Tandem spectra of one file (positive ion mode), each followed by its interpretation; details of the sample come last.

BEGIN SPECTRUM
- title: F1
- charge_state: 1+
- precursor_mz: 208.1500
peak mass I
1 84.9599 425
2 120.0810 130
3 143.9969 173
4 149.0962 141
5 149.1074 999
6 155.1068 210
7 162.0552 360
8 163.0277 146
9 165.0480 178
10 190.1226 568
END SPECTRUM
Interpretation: No confident formula. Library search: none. Retention time: 1.2 min.

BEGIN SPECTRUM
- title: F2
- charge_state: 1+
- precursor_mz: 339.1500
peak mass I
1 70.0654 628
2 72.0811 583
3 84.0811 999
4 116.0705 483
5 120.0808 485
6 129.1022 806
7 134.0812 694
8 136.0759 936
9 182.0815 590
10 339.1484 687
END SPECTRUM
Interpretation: By mass alone: 134.0812 C5H12NO3+, 120.0808 C8H10N+, 116.0705 C5H10NO2+, 84.0811 C5H10N+, 72.0811 C4H10N+, 70.0654 C4H8N+. Possible markers: 120.0808 (phenylalanine immonium), 84.0811 (lysine or pipecolate immonium), 70.0654 (proline immonium). No confident formula. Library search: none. Retention time: 1.3 min.

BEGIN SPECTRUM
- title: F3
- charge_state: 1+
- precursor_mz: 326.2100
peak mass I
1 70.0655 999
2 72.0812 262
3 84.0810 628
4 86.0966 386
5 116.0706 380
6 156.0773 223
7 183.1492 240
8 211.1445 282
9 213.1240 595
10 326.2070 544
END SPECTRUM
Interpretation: Ion C16H28N3O4+, likely [M+H]+ of C16H27N3O4; structure open. Retention time: 1.2 min.
Assigned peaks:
- 70.0655 = C4H8N+
- 72.0812 = C4H10N+
- 84.0810 = C5H10N+
- 86.0966 = C5H12N+
- 116.0706 = C5H10NO2+
- 156.0773 = C6H10N3O2+
- 183.1492 = C10H19N2O+
- 211.1445 = C11H19N2O2+
- 213.1240 = C10H17N2O3+
- 326.2070 = C16H28N3O4+ (precursor)
Candidates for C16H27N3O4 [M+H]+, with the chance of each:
- Ile-Pro-Pro, CCC(C)C(N)C(=O)N1CCCC1C(=O)N1CCCC1C(=O)O 11%
- Leu-Pro-Pro, CC(C)CC(N)C(=O)N1CCCC1C(=O)N1CCCC1C(=O)O 9%
- other 80%

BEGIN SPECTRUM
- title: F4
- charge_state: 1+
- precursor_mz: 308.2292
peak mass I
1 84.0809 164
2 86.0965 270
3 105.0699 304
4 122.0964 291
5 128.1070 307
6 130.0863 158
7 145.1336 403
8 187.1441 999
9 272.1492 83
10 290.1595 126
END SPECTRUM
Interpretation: By mass alone: 105.0699 C8H9+, 86.0965 C5H12N+, 84.0809 C5H10N+. Possible markers: 86.0965 (leucine or isoleucine immonium), 84.0809 (lysine or pipecolate immonium). No confident formula. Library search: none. Retention time: 0.7 min.

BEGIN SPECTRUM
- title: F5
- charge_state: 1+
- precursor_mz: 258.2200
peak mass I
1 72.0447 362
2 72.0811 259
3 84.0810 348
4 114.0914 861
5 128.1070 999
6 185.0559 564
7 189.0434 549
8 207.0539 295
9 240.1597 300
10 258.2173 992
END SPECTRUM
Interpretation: By mass alone: 84.0810 C5H10N+, 72.0811 C4H10N+. Possible markers: 84.0810 (lysine or pipecolate immonium). No confident formula. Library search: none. Retention time: 0.8 min.

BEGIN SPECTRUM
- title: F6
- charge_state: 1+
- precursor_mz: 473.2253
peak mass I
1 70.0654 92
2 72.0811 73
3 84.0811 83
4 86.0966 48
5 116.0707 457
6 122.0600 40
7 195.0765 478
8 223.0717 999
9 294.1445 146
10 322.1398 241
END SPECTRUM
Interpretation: By mass alone: 116.0707 C5H10NO2+, 84.0811 C5H10N+, 72.0811 C4H10N+, 70.0654 C4H8N+. No confident formula. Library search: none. Retention time: 1.0 min.

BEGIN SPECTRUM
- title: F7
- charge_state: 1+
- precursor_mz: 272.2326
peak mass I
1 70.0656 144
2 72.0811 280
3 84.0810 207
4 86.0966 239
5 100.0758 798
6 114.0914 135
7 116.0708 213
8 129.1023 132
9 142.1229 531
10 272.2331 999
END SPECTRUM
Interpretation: Ion C14H30N3O2+, likely [M+H]+ of C14H29N3O2; structure open. Retention time: 1.3 min.
Assigned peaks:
- 70.0656 = C4H8N+
- 72.0811 = C4H10N+
- 84.0810 = C5H10N+
- 86.0966 = C5H12N+
- 100.0758 = C5H10NO+
- 114.0914 = C6H12NO+
- 116.0708 = C5H10NO2+
- 129.1023 = C6H13N2O+
- 142.1229 = C8H16NO+
- 272.2331 = C14H30N3O2+ (precursor)

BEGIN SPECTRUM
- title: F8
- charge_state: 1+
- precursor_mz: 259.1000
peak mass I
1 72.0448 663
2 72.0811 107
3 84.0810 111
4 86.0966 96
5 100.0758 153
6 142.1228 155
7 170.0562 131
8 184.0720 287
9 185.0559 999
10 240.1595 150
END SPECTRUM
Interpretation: By mass alone: 72.0448 C3H6NO+. No confident formula. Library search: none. Retention time: 1.1 min.

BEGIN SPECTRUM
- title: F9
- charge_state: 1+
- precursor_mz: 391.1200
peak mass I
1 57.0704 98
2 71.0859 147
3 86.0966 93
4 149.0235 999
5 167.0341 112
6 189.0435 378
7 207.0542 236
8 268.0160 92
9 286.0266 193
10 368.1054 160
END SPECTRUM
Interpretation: By mass alone: 86.0966 C5H12N+, 71.0859 C5H11+, 57.0704 C4H9+. No confident formula. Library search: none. Retention time: 0.9 min.

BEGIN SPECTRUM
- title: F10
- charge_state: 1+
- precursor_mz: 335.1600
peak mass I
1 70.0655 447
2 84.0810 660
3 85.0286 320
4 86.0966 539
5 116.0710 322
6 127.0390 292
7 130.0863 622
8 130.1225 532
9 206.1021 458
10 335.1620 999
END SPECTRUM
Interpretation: Tentative composition C17H23N2O5+. Retention time: 1.3 min.
Assigned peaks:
- 70.0655 = C4H8N+
- 84.0810 = C5H10N+
- 85.0286 = C4H5O2+
- 86.0966 = C5H12N+
- 116.0710 = C5H10NO2+
- 127.0390 = C6H7O3+
- 130.0863 = C6H12NO2+
- 130.1225 = C7H16NO+
- 206.1021 = C8H16NO5+
- 335.1620 = C17H23N2O5+ (precursor)

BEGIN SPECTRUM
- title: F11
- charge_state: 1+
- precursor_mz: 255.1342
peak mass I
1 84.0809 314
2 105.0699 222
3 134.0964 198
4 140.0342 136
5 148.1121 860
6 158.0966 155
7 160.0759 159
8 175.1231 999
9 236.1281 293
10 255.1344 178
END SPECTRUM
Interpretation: [M+H]+ of C12H18N2O4; probably pyrraline, NC(CCCCn1c(C=O)ccc1CO)C(=O)O or a near isomer. Retention time: 0.8 min.
Assigned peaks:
- 84.0809 = C5H10N+
- 105.0699 = C8H9+
- 134.0964 = C9H12N+
- 140.0342 = C6H6NO3+
- 148.1121 = C10H14N+
- 158.0966 = C11H12N+ loss of CH7NO4
- 160.0759 = C10H10NO+ loss of C2H9NO3
- 175.1231 = C11H15N2+ loss of CH4O4
- 255.1344 = C12H19N2O4+ (precursor)
Candidates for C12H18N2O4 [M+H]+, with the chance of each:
- pyrraline, NC(CCCCn1c(C=O)ccc1CO)C(=O)O 42%
- other 58%

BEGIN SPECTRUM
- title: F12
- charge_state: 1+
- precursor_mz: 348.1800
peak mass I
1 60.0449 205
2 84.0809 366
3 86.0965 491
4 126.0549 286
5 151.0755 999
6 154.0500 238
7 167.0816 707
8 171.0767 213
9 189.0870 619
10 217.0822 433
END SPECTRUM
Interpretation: Tentative composition C19H26NO5+. A better scan would help confirm this. Retention time: 1.0 min.
Assigned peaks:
- 60.0449 = C2H6NO+
- 84.0809 = C5H10N+
- 86.0965 = C5H12N+
- 126.0549 = C6H8NO2+
- 151.0755 = C9H11O2+
- 154.0500 = C7H8NO3+

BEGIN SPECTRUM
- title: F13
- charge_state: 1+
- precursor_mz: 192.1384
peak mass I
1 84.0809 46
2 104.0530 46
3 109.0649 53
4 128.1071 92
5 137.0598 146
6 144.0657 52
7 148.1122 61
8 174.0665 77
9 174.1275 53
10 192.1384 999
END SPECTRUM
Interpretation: Ion C12H18NO+, likely [M+H]+ of C12H17NO; structure open. Retention time: 1.1 min.
Assigned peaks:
- 84.0809 = C5H10N+
- 109.0649 = C7H9O+ loss of C5H9N
- 128.1071 = C7H14NO+ loss of C5H4
- 148.1122 = C10H14N+ loss of C2H4O
- 174.1275 = C12H16N+ loss of H2O
- 192.1384 = C12H18NO+ (precursor)

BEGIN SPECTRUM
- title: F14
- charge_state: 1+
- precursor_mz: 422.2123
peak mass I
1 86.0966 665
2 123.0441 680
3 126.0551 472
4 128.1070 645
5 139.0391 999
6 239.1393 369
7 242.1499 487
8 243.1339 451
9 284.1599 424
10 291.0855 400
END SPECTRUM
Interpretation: Tentative composition C17H32N3O9+. Another ion of the same compound would help confirm this. Retention time: 1.0 min.
Assigned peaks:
- 86.0966 = C5H12N+
- 123.0441 = C7H7O2+
- 126.0551 = C6H8NO2+
- 128.1070 = C7H14NO+
- 139.0391 = C7H7O3+
- 239.1393 = C12H19N2O3+
- 242.1499 = C11H20N3O3+
- 243.1339 = C11H19N2O4+
- 284.1599 = C13H22N3O4+

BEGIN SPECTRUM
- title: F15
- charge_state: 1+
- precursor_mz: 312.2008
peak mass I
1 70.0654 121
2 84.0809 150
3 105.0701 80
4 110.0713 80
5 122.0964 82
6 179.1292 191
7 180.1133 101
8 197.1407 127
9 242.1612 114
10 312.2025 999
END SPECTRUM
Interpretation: By mass alone: 122.0964 C8H12N+, 105.0701 C8H9+, 84.0809 C5H10N+, 70.0654 C4H8N+. Possible markers: 84.0809 (lysine or pipecolate immonium), 70.0654 (proline immonium). Ranked ion formulas (unconfirmed): C13H30NO7+, score 0.11. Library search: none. Retention time: 0.7 min.

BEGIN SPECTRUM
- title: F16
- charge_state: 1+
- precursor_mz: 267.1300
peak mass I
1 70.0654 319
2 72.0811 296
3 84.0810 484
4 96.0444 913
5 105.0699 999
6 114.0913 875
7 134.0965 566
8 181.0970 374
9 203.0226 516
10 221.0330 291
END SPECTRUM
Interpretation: By mass alone: 84.0810 C5H10N+, 72.0811 C4H10N+, 70.0654 C4H8N+. Possible markers: 84.0810 (lysine or pipecolate immonium), 70.0654 (proline immonium). Ranked ion formulas (unconfirmed): C8H19N4O6+, score 0.10. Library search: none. Retention time: 0.7 min.

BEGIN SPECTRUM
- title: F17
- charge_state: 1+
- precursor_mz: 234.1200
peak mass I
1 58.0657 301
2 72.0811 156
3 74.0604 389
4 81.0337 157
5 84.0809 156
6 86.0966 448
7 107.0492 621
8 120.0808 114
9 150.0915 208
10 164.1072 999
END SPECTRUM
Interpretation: By mass alone: 120.0808 C8H10N+, 86.0966 C5H12N+, 84.0809 C5H10N+, 74.0604 C3H8NO+, 72.0811 C4H10N+, 58.0657 C3H8N+. Possible markers: 86.0966 (leucine or isoleucine immonium), 84.0809 (lysine or pipecolate immonium). No confident formula. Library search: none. Retention time: 1.1 min.

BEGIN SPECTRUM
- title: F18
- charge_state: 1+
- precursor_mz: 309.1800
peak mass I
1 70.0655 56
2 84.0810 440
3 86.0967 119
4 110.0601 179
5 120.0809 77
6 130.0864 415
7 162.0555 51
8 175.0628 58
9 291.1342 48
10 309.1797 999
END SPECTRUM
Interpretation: Tentative composition C16H25N2O4+. Retention time: 1.1 min.
Assigned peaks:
- 70.0655 = C4H8N+
- 84.0810 = C5H10N+
- 86.0967 = C5H12N+
- 110.0601 = C6H8NO+
- 120.0809 = C8H10N+
- 130.0864 = C6H12NO2+
- 162.0555 = C9H8NO2+
- 175.0628 = C10H9NO2+•
- 309.1797 = C16H25N2O4+ (precursor)

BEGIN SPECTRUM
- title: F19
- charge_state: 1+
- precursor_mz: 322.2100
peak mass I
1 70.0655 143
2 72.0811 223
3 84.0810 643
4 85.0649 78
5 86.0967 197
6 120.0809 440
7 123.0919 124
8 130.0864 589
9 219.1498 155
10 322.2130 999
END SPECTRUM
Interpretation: Tentative composition C17H28N3O3+. Retention time: 1.2 min.
Assigned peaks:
- 70.0655 = C4H8N+
- 72.0811 = C4H10N+
- 84.0810 = C5H10N+
- 85.0649 = C5H9O+
- 86.0967 = C5H12N+
- 120.0809 = C8H10N+
- 123.0919 = C7H11N2+
- 130.0864 = C6H12NO2+
- 219.1498 = C13H19N2O+
- 322.2130 = C17H28N3O3+ (precursor)

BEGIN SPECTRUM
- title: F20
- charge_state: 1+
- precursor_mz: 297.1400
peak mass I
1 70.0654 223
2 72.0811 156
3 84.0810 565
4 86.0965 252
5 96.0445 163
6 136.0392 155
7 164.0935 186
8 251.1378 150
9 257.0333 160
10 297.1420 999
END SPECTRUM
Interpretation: By mass alone: 86.0965 C5H12N+, 84.0810 C5H10N+, 72.0811 C4H10N+, 70.0654 C4H8N+. Possible markers: 86.0965 (leucine or isoleucine immonium), 84.0810 (lysine or pipecolate immonium), 70.0654 (proline immonium). No confident formula. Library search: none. Retention time: 1.0 min.

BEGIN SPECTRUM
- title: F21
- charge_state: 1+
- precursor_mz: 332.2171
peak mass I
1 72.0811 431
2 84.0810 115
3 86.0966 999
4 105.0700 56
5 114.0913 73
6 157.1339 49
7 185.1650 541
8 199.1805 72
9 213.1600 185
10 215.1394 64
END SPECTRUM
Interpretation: Ion C15H30N3O5+, likely [M+H]+ of C15H29N3O5; structure open. Class: Polypeptides. Retention time: 0.8 min.
Assigned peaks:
- 72.0811 = C4H10N+
- 84.0810 = C5H10N+
- 86.0966 = C5H12N+
- 105.0700 = C8H9+
- 114.0913 = C6H12NO+
- 157.1339 = C8H17N2O+
- 185.1650 = C10H21N2O+
- 199.1805 = C11H23N2O+
- 213.1600 = C11H21N2O2+
- 215.1394 = C10H19N2O3+
Candidates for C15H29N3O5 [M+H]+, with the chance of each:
- Ile-Ile-Ser, CCC(C)C(N)C(=O)NC(C(=O)NC(CO)C(=O)O)C(C)CC 9%
- Ile-Leu-Ser, CCC(C)C(N)C(=O)NC(CC(C)C)C(=O)NC(CO)C(=O)O 8%
- Leu-Ile-Ser, CCC(C)C(NC(=O)C(N)CC(C)C)C(=O)NC(CO)C(=O)O 7%
- Leu-Leu-Ser, CC(C)CC(N)C(=O)NC(CC(C)C)C(=O)NC(CO)C(=O)O 5%
- other 71%

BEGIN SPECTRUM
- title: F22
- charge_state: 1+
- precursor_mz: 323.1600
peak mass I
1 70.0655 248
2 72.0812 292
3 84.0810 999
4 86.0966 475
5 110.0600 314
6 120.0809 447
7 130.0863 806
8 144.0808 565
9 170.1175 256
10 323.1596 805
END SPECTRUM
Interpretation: Ion C16H23N2O5+, likely [M+H]+ of C16H22N2O5; structure open. Retention time: 1.3 min.
Assigned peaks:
- 70.0655 = C4H8N+
- 72.0812 = C4H10N+
- 84.0810 = C5H10N+
- 86.0966 = C5H12N+
- 110.0600 = C6H8NO+
- 120.0809 = C8H10N+
- 130.0863 = C6H12NO2+
- 144.0808 = C10H10N+
- 170.1175 = C9H16NO2+
- 323.1596 = C16H23N2O5+ (precursor)

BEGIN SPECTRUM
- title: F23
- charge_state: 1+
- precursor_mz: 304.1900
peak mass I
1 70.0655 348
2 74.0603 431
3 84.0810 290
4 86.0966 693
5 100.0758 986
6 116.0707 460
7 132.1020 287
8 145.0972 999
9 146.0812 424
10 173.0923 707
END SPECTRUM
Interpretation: By mass alone: 146.0812 C6H12NO3+, 116.0707 C5H10NO2+, 86.0966 C5H12N+, 84.0810 C5H10N+, 74.0603 C3H8NO+, 70.0655 C4H8N+. Possible markers: 86.0966 (leucine or isoleucine immonium), 84.0810 (lysine or pipecolate immonium), 70.0655 (proline immonium). No confident formula. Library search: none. Retention time: 1.2 min.

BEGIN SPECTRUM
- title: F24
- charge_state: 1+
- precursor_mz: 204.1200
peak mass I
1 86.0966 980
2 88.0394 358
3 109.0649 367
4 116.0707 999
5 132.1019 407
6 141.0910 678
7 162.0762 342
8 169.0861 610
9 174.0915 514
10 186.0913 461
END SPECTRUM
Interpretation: No confident formula. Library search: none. Retention time: 0.8 min.

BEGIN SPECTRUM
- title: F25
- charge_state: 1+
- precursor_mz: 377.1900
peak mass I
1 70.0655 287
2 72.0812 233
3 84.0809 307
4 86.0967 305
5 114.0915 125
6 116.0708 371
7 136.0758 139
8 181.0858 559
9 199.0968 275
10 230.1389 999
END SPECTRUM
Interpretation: By mass alone: 116.0708 C5H10NO2+, 86.0967 C5H12N+, 84.0809 C5H10N+, 72.0812 C4H10N+, 70.0655 C4H8N+. Possible markers: 86.0967 (leucine or isoleucine immonium), 84.0809 (lysine or pipecolate immonium), 70.0655 (proline immonium). Ranked ion formulas (unconfirmed): C16H29N2O8+, score 0.10. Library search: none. Retention time: 1.3 min.

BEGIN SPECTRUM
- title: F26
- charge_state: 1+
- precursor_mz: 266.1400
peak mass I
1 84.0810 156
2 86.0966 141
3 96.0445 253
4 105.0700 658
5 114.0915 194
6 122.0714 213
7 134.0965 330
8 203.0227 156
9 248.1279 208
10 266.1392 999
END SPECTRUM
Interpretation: Tentative composition C14H20NO4+. This spectrum alone may not be enough to confirm it. Retention time: 0.8 min.
Assigned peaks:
- 84.0810 = C5H10N+
- 86.0966 = C5H12N+
- 96.0445 = C5H6NO+
- 105.0700 = C8H9+
- 114.0915 = C6H12NO+
- 122.0714 = C8H10O+•
- 134.0965 = C9H12N+
- 248.1279 = C14H18NO3+ loss of H2O
- 266.1392 = C14H20NO4+ (precursor)

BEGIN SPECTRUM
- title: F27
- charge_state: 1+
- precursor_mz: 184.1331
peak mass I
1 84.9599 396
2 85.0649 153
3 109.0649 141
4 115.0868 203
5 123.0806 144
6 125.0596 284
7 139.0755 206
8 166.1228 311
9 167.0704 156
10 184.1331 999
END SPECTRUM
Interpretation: Ion C10H18NO2+, likely [M+H]+ of C10H17NO2; structure open. Retention time: 1.1 min.
Assigned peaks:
- 85.0649 = C5H9O+ loss of C5H9NO
- 109.0649 = C7H9O+ loss of C3H9NO
- 123.0806 = C8H11O+ loss of C2H7NO
- 125.0596 = C7H9O2+ loss of C3H9N
- 139.0755 = C8H11O2+ loss of C2H7N
- 166.1228 = C10H16NO+ loss of H2O
- 184.1331 = C10H18NO2+ (precursor)

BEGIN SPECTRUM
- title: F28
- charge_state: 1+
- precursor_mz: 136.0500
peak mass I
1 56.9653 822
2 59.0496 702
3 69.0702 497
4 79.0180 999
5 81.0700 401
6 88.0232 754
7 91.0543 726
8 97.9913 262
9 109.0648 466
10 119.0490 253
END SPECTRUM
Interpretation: Tentative composition C6H6N3O+. Another ion of the same compound would help confirm this. Some main peaks are unassigned, so the spectrum may be mixed. Retention time: 0.7 min.

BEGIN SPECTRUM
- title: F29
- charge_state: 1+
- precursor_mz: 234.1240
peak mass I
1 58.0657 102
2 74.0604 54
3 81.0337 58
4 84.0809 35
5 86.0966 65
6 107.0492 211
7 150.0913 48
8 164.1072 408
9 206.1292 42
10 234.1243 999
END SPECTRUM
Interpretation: Ion C12H16N3O2+, likely [M+H]+ of C12H15N3O2; structure open. Retention time: 1.3 min.
Assigned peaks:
- 58.0657 = C3H8N+
- 74.0604 = C3H8NO+
- 81.0337 = C5H5O+
- 84.0809 = C5H10N+
- 86.0966 = C5H12N+
- 107.0492 = C7H7O+
- 150.0913 = C9H12NO+ loss of C3H4N2O
- 164.1072 = C10H14NO+ loss of C2H2N2O
- 206.1292 = C11H16N3O+ loss of CO
- 234.1243 = C12H16N3O2+ (precursor)
Candidates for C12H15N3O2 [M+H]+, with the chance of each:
- CC1(C)C(=O)NC(=N)N1Cc1cccc(O)c1 5%
- CN1C(N)=NC(=O)C1(C)Cc1ccc(O)cc1 (in silico) 5%
- CC1(CCc2ccc(O)cc2)NC(=O)NC1=N 3%
- other 87%

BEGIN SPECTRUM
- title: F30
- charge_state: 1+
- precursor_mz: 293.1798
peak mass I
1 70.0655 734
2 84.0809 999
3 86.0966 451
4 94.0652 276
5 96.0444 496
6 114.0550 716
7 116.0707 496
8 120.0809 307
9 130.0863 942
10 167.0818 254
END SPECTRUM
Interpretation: By mass alone: 120.0809 C8H10N+, 116.0707 C5H10NO2+, 114.0550 C5H8NO2+, 94.0652 C6H8N+, 86.0966 C5H12N+, 84.0809 C5H10N+, 70.0655 C4H8N+. Possible markers: 120.0809 (phenylalanine immonium), 86.0966 (leucine or isoleucine immonium), 84.0809 (lysine or pipecolate immonium). Ranked ion formulas (unconfirmed): C11H25N4O5+, score 0.08. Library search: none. Retention time: 0.9 min.

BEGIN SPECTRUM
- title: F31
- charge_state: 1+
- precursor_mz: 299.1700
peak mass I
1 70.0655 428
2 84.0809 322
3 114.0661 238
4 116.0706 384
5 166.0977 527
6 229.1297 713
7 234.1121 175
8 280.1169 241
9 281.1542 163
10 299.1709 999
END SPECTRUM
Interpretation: By mass alone: 116.0706 C5H10NO2+, 84.0809 C5H10N+, 70.0655 C4H8N+. Possible markers: 84.0809 (lysine or pipecolate immonium), 70.0655 (proline immonium). Ranked ion formulas (unconfirmed): C13H23N4O4+, score 0.15. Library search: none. Retention time: 0.7 min.

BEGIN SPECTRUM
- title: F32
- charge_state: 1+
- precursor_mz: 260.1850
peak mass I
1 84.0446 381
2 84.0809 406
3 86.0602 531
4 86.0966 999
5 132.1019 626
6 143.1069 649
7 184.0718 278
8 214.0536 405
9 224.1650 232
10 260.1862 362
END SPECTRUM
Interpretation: Tentative composition C13H26NO4+. Retention time: 1.2 min.
Assigned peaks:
- 84.0446 = C4H6NO+
- 84.0809 = C5H10N+
- 86.0602 = C4H8NO+
- 86.0966 = C5H12N+
- 132.1019 = C6H14NO2+
- 143.1069 = C8H15O2+
- 224.1650 = C13H22NO2+ loss of 2 H2O
- 260.1862 = C13H26NO4+ (precursor)

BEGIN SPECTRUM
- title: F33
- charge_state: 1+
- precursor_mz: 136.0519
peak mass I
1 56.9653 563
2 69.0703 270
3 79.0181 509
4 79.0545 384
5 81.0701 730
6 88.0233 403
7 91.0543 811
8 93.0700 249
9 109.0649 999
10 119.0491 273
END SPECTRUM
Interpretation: By mass alone: 91.0543 C7H7+, 79.0545 C6H7+, 79.0181 C5H3O+, 69.0703 C5H9+. Possible markers: 91.0543 (benzyl or tropylium). No confident formula. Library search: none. Retention time: 0.9 min.

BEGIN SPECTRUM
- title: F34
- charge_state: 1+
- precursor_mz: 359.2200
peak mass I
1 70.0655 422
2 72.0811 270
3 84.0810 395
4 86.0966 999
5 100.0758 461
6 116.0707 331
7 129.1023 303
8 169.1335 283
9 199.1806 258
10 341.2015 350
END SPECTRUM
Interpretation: By mass alone: 116.0707 C5H10NO2+, 86.0966 C5H12N+, 84.0810 C5H10N+, 72.0811 C4H10N+, 70.0655 C4H8N+. Possible markers: 86.0966 (leucine or isoleucine immonium), 84.0810 (lysine or pipecolate immonium), 70.0655 (proline immonium). No confident formula. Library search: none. Retention time: 1.3 min.

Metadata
Species: Homo sapiens
Instrument: Q Exactive
Study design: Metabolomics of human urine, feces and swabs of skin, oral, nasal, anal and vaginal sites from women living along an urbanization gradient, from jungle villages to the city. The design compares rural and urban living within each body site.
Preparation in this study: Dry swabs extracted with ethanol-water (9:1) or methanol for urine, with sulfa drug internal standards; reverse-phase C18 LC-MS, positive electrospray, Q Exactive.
Sample metadata: material: feces; extract: ethanol-water (9:1); clinical group: healthy; method: C18 positive ESI, Q Exactive
Title: Amerindians UrbanizationGradient
Tags: feces, urine, skin, urban
Accession: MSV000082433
